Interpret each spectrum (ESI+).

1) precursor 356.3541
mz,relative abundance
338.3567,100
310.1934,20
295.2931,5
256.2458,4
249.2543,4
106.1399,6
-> Composition C22H46NO2+; not identified further. Much of the strong signal is not assigned to this ion. Eluted at 22.8 min.

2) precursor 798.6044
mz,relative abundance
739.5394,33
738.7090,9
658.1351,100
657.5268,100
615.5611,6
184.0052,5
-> Composition C45H85NO8P+; not identified further. A better scan would help confirm this. Much of the strong signal is not assigned to this ion. Eluted at 22.8 min.

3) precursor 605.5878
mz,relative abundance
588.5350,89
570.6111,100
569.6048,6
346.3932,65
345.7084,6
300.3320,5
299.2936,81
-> Likely inorganic or metal-containing ion. A better scan would help confirm this. Eluted at 22.8 min.

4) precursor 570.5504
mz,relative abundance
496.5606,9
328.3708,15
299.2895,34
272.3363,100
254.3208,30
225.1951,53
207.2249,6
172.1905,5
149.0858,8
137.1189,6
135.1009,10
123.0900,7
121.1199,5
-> Best ion formula, uncertain: C35H72NO4+. A better scan would help confirm this. Much of the strong signal is not assigned to this ion. Eluted at 22.8 min.

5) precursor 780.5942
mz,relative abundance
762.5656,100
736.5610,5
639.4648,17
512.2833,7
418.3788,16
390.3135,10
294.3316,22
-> Best ion formula, uncertain: C45H83NO7P+. Much of the strong signal is not assigned to this ion. Eluted at 22.9 min.

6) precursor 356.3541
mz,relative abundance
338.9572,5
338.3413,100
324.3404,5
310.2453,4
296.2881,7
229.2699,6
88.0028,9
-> Best ion formula, uncertain: C22H46NO2+. Eluted at 23.0 min.

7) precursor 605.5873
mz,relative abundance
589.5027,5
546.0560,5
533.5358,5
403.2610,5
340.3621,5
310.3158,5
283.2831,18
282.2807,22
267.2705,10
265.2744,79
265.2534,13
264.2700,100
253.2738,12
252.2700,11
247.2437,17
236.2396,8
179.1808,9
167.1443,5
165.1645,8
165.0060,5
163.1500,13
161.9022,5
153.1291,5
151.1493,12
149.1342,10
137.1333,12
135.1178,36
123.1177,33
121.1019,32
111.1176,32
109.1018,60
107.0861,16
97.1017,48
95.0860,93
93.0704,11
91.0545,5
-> Low-mass fragments fit 167.1443 C11H19O+, 165.1645 C12H21+, 151.1493 C11H19+, 137.1333 C10H17+, 135.1178 C10H15+, 123.1177 C9H15+, 121.1019 C9H13+, 111.1176 C8H15+, 109.1018 C8H13+, 107.0861 C8H11+, 97.1017 C7H13+, 95.0860 C7H11+, 93.0704 C7H9+. No confident formula. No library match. Eluted at 23.0 min.

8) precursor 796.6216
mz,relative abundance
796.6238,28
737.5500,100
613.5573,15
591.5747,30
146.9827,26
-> Best ion formula, uncertain: C44H88NNaO7P+. Class: Glycerophospholipids. Eluted at 23.0 min.
Fragment ions: 796.6238 C44H88NNaO7P+ (precursor) | 737.5500 C41H79NaO7P+ (loss of C3H9N) | 591.5747 C39H75O3+ | 146.9827 C2H5NaO4P+

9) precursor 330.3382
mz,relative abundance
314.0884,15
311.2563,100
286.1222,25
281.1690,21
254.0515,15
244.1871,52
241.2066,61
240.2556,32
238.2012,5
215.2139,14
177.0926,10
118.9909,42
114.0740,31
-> Best ion formula, uncertain: C20H44NO2+. Much of the strong signal is not assigned to this ion. Eluted at 23.0 min.

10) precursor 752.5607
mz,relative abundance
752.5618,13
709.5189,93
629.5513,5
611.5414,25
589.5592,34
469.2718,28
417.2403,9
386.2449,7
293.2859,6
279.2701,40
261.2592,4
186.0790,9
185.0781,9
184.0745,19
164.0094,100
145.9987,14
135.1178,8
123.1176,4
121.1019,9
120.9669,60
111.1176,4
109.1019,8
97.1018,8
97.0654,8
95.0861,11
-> Best ion formula, uncertain: C41H80NNaO7P+. Class: Glycerophospholipids. A better scan would help confirm this. Eluted at 23.1 min.
Fragment ions: 752.5618 C41H80NNaO7P+ (precursor) | 709.5189 C39H75NaO7P+ (loss of C2H5N) | 629.5513 C39H74NaO4+ (loss of C2H6NO3P) | 611.5414 C39H72NaO3+ (loss of C2H8NO4P) | 589.5592 C39H73O3+ (loss of C2H7NNaO4P) | 469.2718 C23H43NaO6P+ | 417.2403 C19H39NaO6P+ | 386.2449 C18H38NNaO4P+ | 293.2859 C20H37O+ | 279.2701 C19H35O+ | 261.2592 C19H33+ | 164.0094 C2H8NNaO4P+ | 145.9987 C2H6NNaO3P+ | 135.1178 C10H15+ | 123.1176 C9H15+ | 121.1019 C9H13+ | 111.1176 C8H15+ | 109.1019 C8H13+ | 97.1018 C7H13+ | 97.0654 C6H9O+ | 95.0861 C7H11+

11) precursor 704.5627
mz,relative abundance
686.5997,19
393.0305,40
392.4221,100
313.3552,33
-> Composition C39H79NO7P+; not identified further. A better scan would help confirm this. Eluted at 23.1 min.

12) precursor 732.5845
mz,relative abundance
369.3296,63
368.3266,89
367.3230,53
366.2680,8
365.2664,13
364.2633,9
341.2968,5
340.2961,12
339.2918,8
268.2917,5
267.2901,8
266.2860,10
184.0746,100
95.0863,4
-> Best ion formula, uncertain: C41H81NO7P+. The selected precursor is its M+2 isotope peak. Eluted at 23.1 min.

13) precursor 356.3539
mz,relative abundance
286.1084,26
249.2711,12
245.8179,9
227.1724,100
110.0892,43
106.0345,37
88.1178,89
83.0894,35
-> Best ion formula, uncertain: C22H46NO2+. Much of the strong signal is not assigned to this ion. Eluted at 23.1 min.

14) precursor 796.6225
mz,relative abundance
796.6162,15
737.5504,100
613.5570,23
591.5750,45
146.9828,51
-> Best ion formula, uncertain: C44H88NNaO7P+. Class: Glycerophospholipids. Eluted at 23.2 min.
Fragment ions: 796.6162 C44H88NNaO7P+ (precursor) | 737.5504 C41H79NaO7P+ (loss of C3H9N) | 591.5750 C39H75O3+ | 146.9828 C2H5NaO4P+

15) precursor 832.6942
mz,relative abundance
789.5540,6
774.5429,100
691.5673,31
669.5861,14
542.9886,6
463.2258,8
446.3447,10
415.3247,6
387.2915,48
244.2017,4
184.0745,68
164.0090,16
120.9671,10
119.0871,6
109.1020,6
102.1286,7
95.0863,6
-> Low-mass fragments fit 109.1020 C8H13+, 102.1286 C6H16N+, 95.0863 C7H11+. No confident formula. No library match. Eluted at 23.2 min.

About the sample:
Organism: Homo sapiens
Instrument: LTQ Orbitrap Velos
Preparation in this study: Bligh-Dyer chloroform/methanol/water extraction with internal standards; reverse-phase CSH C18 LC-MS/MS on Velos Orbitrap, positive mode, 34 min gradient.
Material: cells
Time: 48 h
Strain: HEK293T
Treatment: viral protein NSP2 plasmid
Data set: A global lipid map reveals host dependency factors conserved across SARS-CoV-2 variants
